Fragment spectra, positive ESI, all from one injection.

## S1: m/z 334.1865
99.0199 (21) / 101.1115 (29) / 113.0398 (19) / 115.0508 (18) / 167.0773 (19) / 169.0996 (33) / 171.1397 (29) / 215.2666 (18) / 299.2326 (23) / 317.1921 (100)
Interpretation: Ion formula C15H28NO7+; adduct and structure open. This scan alone may not settle the call. Some main peaks are unassigned, so the spectrum may be mixed. Eluted at 5.9 min.

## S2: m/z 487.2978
263.0479 (1) / 319.1102 (18) "C17H20O4P+ (loss of C12H24)" / 375.1728 (100) "C21H28O4P+ (loss of C8H16)" / 431.2358 (14) "C25H36O4P+ (loss of C4H8)"
Interpretation: Tentatively CC(C)(C)c1cc2c(c(C(C)(C)C)c1)OP(=O)(O)Oc1c(cc(C(C)(C)C)cc1C(C)(C)C)C2 (C29H43O4P, [M+H]+). Likely class: Organic phosphoric acids and derivatives. (p = 0.54). Eluted at 5.9 min.
Chance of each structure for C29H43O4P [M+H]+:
- CC(C)(C)c1cc2c(c(C(C)(C)C)c1)OP(=O)(O)Oc1c(cc(C(C)(C)C)cc1C(C)(C)C)C2 0.54
- CC(C)(C)c1ccc2c(C(C)(C)C)c1Cc1c(C(C)(C)C)ccc(c1C(C)(C)C)OP(=O)(O)O2 0.04
- COP1(=O)Oc2c(cc(C(C)(C)C)cc2C(C)(C)C)-c2cc(C(C)(C)C)cc(C(C)(C)C)c2O1 0.04
- CC(C)(C)c1cc2c(c(C(C)(C)C)c1)Cc1c(cc(C(C)(C)C)cc1C(C)(C)C)OP(=O)(O)O2 0.04
- none of these 0.34

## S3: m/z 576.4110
121.0649 (24) "C8H9O+" / 133.0862 (100) "C6H13O3+" / 147.0807 (13) "C10H11O+" / 165.0913 (40) "C10H13O2+" / 177.1124 (31) "C8H17O4+" / 209.1175 (18) "C12H17O3+" / 233.1903 (46) "C16H25O+" / 277.2166 (94) "C18H29O2+" / 321.2429 (10) / 447.2601 (13) "C22H39O9+ (loss of C8H19N)"
Interpretation: Tentatively Anapoe-X-114, CC(C)(C)CC(C)(C)c1ccc(OCCOCCOCCOCCOCCOCCOCCOCCO)cc1 (C30H54O9, [M+NH4]+). Likely class: Benzene and substituted derivatives. (p = 0.61). Eluted at 6.0 min.
Chance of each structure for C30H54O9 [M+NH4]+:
- Anapoe-X-114, CC(C)(C)CC(C)(C)c1ccc(OCCOCCOCCOCCOCCOCCOCCOCCO)cc1 0.61
- none of these 0.39

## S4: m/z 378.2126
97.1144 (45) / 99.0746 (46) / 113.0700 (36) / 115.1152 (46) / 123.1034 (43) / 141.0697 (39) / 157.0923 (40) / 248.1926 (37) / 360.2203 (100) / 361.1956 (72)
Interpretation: Small ions: 141.0697 C11H9+. Formula: undetermined. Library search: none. Eluted at 6.1 min.

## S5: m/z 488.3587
121.0650 (45) "C8H9O+" / 133.0862 (100) / 165.0914 (76) "C10H13O2+" / 177.1125 (32) / 209.1176 (32) "C12H17O3+" / 233.1905 (42) "C16H25O+ (piece *CCOc1ccc(C(C)(C)CC(C)(C)C)cc1)" / 277.2168 (88) / 359.2071 (87) "C18H31O7+ (piece *c1ccc(OCCOCCOCCOCCOCCOCCO)cc1)" / 376.1760 (21) / 471.3322 (20) "C26H47O7+ (loss of NH3)"
Interpretation: Likely CC(C)(C)CC(C)(C)c1ccc(OCCOCCOCCOCCOCCOCCO)cc1 (C26H46O7, [M+NH4]+). Likely class: Benzene and substituted derivatives. (p = 0.73). Eluted at 6.1 min.
Chance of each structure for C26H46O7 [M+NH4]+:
- CC(C)(C)CC(C)(C)c1ccc(OCCOCCOCCOCCOCCOCCO)cc1 0.73
- none of these 0.27

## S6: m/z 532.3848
121.0648 (32) "C8H9O+" / 133.0861 (100) / 147.0805 (12) "C10H11O+" / 165.0912 (46) "C10H13O2+" / 177.1123 (27) / 209.1174 (23) "C12H17O3+" / 233.1902 (45) "C16H25O+ (piece *CCOc1ccc(C(C)(C)CC(C)(C)C)cc1)" / 277.2165 (88) "C18H29O2+ (piece *CCOCCOc1ccc(C(C)(C)CC(C)(C)C)cc1)" / 403.2330 (31) "C20H35O8+ (piece *c1ccc(OCCOCCOCCOCCOCCOCCOCCO)cc1)" / 515.3583 (12) "C28H51O8+ (loss of NH3)"
Interpretation: Likely CC(C)(C)CC(C)(C)c1ccc(OCCOCCOCCOCCOCCOCCOCCO)cc1 (C28H50O8, [M+NH4]+). Likely class: Benzene and substituted derivatives. (p = 0.73). Eluted at 6.1 min.
Chance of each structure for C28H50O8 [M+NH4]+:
- CC(C)(C)CC(C)(C)c1ccc(OCCOCCOCCOCCOCCOCCOCCO)cc1 0.73
- none of these 0.27

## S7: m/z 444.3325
121.0649 (35) "C8H9O+" / 133.0862 (53) / 165.0913 (51) "C10H13O2+" / 177.1124 (10) / 209.1176 (24) "C12H17O3+" / 227.1283 (7) "C12H19O4+" / 233.1903 (18) "C16H25O+ (piece *CCOc1ccc(C(C)(C)CC(C)(C)C)cc1)" / 277.2166 (31) / 315.1806 (100) "C16H27O6+ (piece *c1ccc(OCCOCCOCCOCCOCCO)cc1)" / 427.3060 (11) "C24H43O6+ (loss of NH3)"
Interpretation: Likely CC(C)(C)CC(C)(C)c1ccc(OCCOCCOCCOCCOCCO)cc1 (C24H42O6, [M+NH4]+). Likely class: Benzene and substituted derivatives. (p = 0.71). Eluted at 6.1 min.
Chance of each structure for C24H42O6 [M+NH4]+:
- CC(C)(C)CC(C)(C)c1ccc(OCCOCCOCCOCCOCCO)cc1 0.71
- CCCCCC(C)(C)c1ccc(OCCOCCOCCOCCOCCO)cc1 0.04
- none of these 0.25

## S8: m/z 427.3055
121.0649 (100) "C8H9O+" / 133.0862 (86) / 147.0807 (18) "C10H11O+" / 165.0913 (94) "C10H13O2+" / 177.1124 (13) / 209.1175 (31) "C12H17O3+" / 227.1282 (8) "C12H19O4+" / 233.1903 (51) "C16H25O+ (loss of C8H18O5)" / 277.2167 (53) "C18H29O2+ (loss of C6H14O4)" / 315.1806 (49) "C16H27O6+ (loss of C8H16)"
Interpretation: Tentatively CC(C)(C)CC(C)(C)c1ccc(OCCOCCOCCOCCOCCO)cc1 (C24H42O6, [M+H]+). Likely class: Benzene and substituted derivatives. (p = 0.69). Eluted at 6.2 min.
Chance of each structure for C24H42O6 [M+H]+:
- CC(C)(C)CC(C)(C)c1ccc(OCCOCCOCCOCCOCCO)cc1 0.69
- CCCCCC(C)(C)c1ccc(OCCOCCOCCOCCOCCO)cc1 0.04
- none of these 0.27

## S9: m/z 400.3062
121.0648 (32) "C8H9O+" / 133.0861 (25) / 143.0105 (9) / 165.0911 (38) "C10H13O2+" / 199.0733 (35) / 200.0762 (16) / 209.1181 (14) "C12H17O3+ (loss of C10H25NO2)" / 271.1541 (100) "C14H23O5+ (loss of C8H19N)" / 277.2170 (10) / 311.2952 (8) "C20H39O2+ (loss of C2H3NO3)"
Interpretation: Tentatively Triton X-45(n=4), CC(C)(C)CC(C)(C)c1ccc(OCCOCCOCCOCCO)cc1 (C22H38O5, [M+NH4]+). Likely class: Benzene and substituted derivatives. (p = 0.70). Eluted at 6.3 min.
Chance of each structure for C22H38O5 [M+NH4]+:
- Triton X-45(n=4), CC(C)(C)CC(C)(C)c1ccc(OCCOCCOCCOCCO)cc1 0.70
- none of these 0.30

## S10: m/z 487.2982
104.1071 (2) / 319.1099 (17) "C17H20O4P+ (loss of C12H24)" / 375.1724 (100) "C21H28O4P+ (loss of C8H16)" / 431.2350 (13) "C25H36O4P+ (loss of C4H8)"
Interpretation: Tentatively CC(C)(C)c1cc2c(c(C(C)(C)C)c1)OP(=O)(O)Oc1c(cc(C(C)(C)C)cc1C(C)(C)C)C2 (C29H43O4P, [M+H]+). Likely class: Organic phosphoric acids and derivatives. (p = 0.53). Eluted at 6.3 min.
Chance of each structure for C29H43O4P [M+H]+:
- CC(C)(C)c1cc2c(c(C(C)(C)C)c1)OP(=O)(O)Oc1c(cc(C(C)(C)C)cc1C(C)(C)C)C2 0.53
- CC(C)(C)c1ccc2c(C(C)(C)C)c1Cc1c(C(C)(C)C)ccc(c1C(C)(C)C)OP(=O)(O)O2 0.04
- COP1(=O)Oc2c(cc(C(C)(C)C)cc2C(C)(C)C)-c2cc(C(C)(C)C)cc(C(C)(C)C)c2O1 0.04
- CC(C)(C)c1cc2c(c(C(C)(C)C)c1)Cc1c(cc(C(C)(C)C)cc1C(C)(C)C)OP(=O)(O)O2 0.04
- none of these 0.35

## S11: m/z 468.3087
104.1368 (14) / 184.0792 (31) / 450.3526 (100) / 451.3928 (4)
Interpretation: Ion formula C22H47NO7P+; adduct and structure open. Some main peaks are unassigned, so the spectrum may be mixed. Eluted at 6.4 min.

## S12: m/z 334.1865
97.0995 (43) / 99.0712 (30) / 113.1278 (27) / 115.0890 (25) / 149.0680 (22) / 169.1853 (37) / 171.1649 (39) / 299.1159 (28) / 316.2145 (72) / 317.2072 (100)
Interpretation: Ion formula C15H28NO7+; adduct and structure open. This scan alone may not settle the call. Some main peaks are unassigned, so the spectrum may be mixed. Eluted at 6.4 min.

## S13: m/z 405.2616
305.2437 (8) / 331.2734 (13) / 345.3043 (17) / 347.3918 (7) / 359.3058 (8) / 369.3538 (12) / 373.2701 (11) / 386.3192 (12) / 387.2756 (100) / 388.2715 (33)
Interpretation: Ion formula probably C22H38NaO5+. This ion alone may not settle the call. Eluted at 6.4 min.

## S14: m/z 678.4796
121.0649 (12) "C8H9O+" / 131.0705 (10) "C6H11O3+" / 133.0862 (100) "C6H13O3+" / 147.0807 (10) "C10H11O+" / 165.0913 (20) "C10H13O2+" / 177.1124 (32) "C8H17O4+" / 209.1176 (10) "C12H17O3+" / 247.2061 (41) "C17H27O+" / 291.2323 (80) "C19H31O2+" / 335.2587 (9) "C21H35O3+"
Interpretation: [M+NH4]+ of C35H64O11; a weak lead is CCCCCCCCCc1ccc(OCCOCCOCCOCCOCCOCCOCCOCCOCCOCCO)cc1 or something close to it. Likely class: Phenol ethers. (p = 0.53). Eluted at 6.5 min.
Chance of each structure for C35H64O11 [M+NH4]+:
- CCCCCCCCCc1ccc(OCCOCCOCCOCCOCCOCCOCCOCCOCCOCCO)cc1 0.34
- CC(C)CC(C)CC(C)c1ccc(OCCOCCOCCOCCOCCOCCOCCOCCOCCOCCO)cc1 0.06
- CCC(C)CCC(CC)c1ccc(OCCOCCOCCOCCOCCOCCOCCOCCOCCOCCO)cc1 0.06
- CCCCCCC(C)(C)c1ccc(OCCOCCOCCOCCOCCOCCOCCOCCOCCOCCO)cc1 0.04
- CC(C)CCCCCCc1ccc(OCCOCCOCCOCCOCCOCCOCCOCCOCCOCCO)cc1 0.03
- none of these 0.47

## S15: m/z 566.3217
104.1070 (2) / 146.9821 (47) "C2H5NaO4P+" / 203.1799 (1) / 361.2744 (13) "C23H37O3+" / 383.2564 (24) / 507.2492 (100) "C25H41NaO7P+ (loss of C3H9N)" / 566.3231 (24) "precursor"
Interpretation: Likely the lipid LPC 20:4 (C28H50NO7P, [M+Na]+). (p = 0.85). Eluted at 6.5 min.

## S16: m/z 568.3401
104.1070 (47) "C5H14NO+" / 125.0000 (2) / 146.9820 (2) / 184.0736 (100) "C5H15NO4P+" / 258.1105 (2) / 385.2739 (1) / 508.2525 (1) / 550.3304 (9) "C30H49NO6P+ (loss of H2O)" / 568.3406 (14) "precursor"
Interpretation: Likely the lipid LPC 22:6 (C30H50NO7P, [M+H]+). (p = 0.84). Eluted at 6.6 min.

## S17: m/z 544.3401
125.0031 (2) / 184.1099 (100) "C6H19NO3P+" / 483.3376 (2) / 484.2915 (12) / 485.2757 (4) / 526.3876 (76) / 527.0580 (2)
Interpretation: Ion formula probably C28H51NO7P+. (p = 0.50). Eluted at 6.6 min.

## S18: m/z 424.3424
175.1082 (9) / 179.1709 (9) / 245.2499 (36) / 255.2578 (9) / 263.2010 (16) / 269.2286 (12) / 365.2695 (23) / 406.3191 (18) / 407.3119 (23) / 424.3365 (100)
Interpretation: Mass differences fit C3H9N to 365.2695. Formula: undetermined. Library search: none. Eluted at 6.7 min.

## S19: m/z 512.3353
104.1071 (74) "C5H14NO+" / 125.0000 (2) / 133.0862 (1) / 184.0738 (100) "C5H15NO4P+" / 258.1107 (5) "C8H21NO6P+" / 329.2692 (3) / 494.3256 (13) "C24H49NO7P+ (loss of H2O)" / 512.3355 (53) "precursor"
Interpretation: A weak lead: LPC 16:0;O, C24H50NO8P, [M+H]+. (p = 0.97). Eluted at 6.7 min.

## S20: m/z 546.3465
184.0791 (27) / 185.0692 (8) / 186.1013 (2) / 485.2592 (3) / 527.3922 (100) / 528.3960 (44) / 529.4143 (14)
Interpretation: Ion formula probably C28H51NO7P+. What was isolated is the M+2 isotope of that ion. Eluted at 6.8 min.

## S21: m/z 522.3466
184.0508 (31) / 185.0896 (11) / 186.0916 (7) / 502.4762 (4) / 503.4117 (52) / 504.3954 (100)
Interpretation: Ion formula C26H51NO7P+; adduct and structure open. What was isolated is the M+2 isotope of that ion. Eluted at 6.9 min.

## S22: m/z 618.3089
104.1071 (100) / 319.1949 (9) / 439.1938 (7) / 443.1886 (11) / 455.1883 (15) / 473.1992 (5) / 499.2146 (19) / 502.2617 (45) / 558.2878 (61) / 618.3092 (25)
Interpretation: Mass differences fit C2H4O2 to 558.2878. Small ions: 104.1071 C5H14NO+. Commonly read as 104.1071 (choline), though other structures fit. Formula: undetermined. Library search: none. Eluted at 6.9 min.

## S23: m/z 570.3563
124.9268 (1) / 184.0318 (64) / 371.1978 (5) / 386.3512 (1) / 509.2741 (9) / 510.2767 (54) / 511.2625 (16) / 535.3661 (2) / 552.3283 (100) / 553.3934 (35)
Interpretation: Ion formula C30H53NO7P+; adduct and structure open. This scan alone may not settle the call. Some main peaks are unassigned, so the spectrum may be mixed. Eluted at 7.1 min.

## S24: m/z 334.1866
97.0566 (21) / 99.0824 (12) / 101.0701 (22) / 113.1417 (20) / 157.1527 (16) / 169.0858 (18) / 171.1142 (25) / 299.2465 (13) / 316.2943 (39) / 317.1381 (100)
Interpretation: Ion formula C15H28NO7+; adduct and structure open. This scan alone may not settle the call. Some main peaks are unassigned, so the spectrum may be mixed. Eluted at 7.1 min.

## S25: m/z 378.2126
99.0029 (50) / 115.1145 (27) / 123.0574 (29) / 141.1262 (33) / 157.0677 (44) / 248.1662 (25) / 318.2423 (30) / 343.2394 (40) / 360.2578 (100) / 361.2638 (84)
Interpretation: Ion formula probably C17H32NO8+. This scan alone may not settle the call. Some main peaks are unassigned, so the spectrum may be mixed. Eluted at 7.2 min.

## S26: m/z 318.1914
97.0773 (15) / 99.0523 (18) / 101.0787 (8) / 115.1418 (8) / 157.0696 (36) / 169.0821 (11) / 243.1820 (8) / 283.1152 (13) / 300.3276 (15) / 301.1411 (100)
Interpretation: Ion formula C15H28NO6+; adduct and structure open. This scan alone may not settle the call. Some main peaks are unassigned, so the spectrum may be mixed. Eluted at 7.2 min.

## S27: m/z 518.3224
104.1070 (2) / 146.9821 (100) "C2H5NaO4P+" / 184.0737 (1) / 239.2376 (1) / 257.2484 (2) / 313.2745 (71) "C19H37O3+" / 335.2563 (3) / 459.2493 (97) "C21H41NaO7P+ (loss of C3H9N)" / 518.3228 (21) "precursor"
Interpretation: A weak lead: LPC 16:0, C24H50NO7P, [M+Na]+. (p = 0.64). Eluted at 7.2 min.

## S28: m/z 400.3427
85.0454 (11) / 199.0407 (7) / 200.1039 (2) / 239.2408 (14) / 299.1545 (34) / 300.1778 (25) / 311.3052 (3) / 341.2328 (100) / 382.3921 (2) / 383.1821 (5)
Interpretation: Ion formula probably C23H46NO4+. Some main peaks are unassigned, so the spectrum may be mixed. Eluted at 7.3 min.

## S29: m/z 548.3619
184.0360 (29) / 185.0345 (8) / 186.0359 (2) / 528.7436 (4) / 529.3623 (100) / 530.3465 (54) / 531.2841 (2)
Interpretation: Ion formula C28H53NO7P+; adduct and structure open. What was isolated is the M+2 isotope of that ion. Eluted at 7.3 min.

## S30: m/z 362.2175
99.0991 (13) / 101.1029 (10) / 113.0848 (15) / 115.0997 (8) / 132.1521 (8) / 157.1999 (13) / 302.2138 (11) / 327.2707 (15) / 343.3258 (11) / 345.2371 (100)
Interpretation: Ion formula C17H32NO7+; adduct and structure open. This scan alone may not settle the call. Some main peaks are unassigned, so the spectrum may be mixed. Eluted at 7.5 min.

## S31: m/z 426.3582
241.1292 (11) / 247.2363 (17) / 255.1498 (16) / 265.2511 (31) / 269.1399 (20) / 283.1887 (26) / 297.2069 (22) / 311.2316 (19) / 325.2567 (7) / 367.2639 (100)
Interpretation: Ion formula probably C25H48NO4+. This scan alone may not settle the call. Eluted at 7.5 min.

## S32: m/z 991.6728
478.3475 (17) "C35H44N+" / 496.3422 (100) / 497.2719 (2) / 510.3511 (7) / 599.4247 (35) / 932.6456 (1)
Interpretation: Ion formula probably C48H101N2O14P2+. (p = 0.50). Eluted at 7.5 min.

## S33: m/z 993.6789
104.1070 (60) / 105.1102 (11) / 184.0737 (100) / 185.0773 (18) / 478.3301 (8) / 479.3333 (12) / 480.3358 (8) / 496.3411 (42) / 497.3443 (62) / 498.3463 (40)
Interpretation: Ion formula probably C48H101N2O14P2+. What was isolated is the M+2 isotope of that ion. (p = 0.77). Eluted at 7.6 min.

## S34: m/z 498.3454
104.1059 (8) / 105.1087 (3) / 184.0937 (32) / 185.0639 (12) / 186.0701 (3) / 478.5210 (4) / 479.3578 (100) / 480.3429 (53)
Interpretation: Ion formula probably C27H48NO7+. This scan alone may not settle the call. Some main peaks are unassigned, so the spectrum may be mixed. Eluted at 7.6 min.

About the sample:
Organism: Homo sapiens
Mass spectrometer: LTQ Velos ETD
Study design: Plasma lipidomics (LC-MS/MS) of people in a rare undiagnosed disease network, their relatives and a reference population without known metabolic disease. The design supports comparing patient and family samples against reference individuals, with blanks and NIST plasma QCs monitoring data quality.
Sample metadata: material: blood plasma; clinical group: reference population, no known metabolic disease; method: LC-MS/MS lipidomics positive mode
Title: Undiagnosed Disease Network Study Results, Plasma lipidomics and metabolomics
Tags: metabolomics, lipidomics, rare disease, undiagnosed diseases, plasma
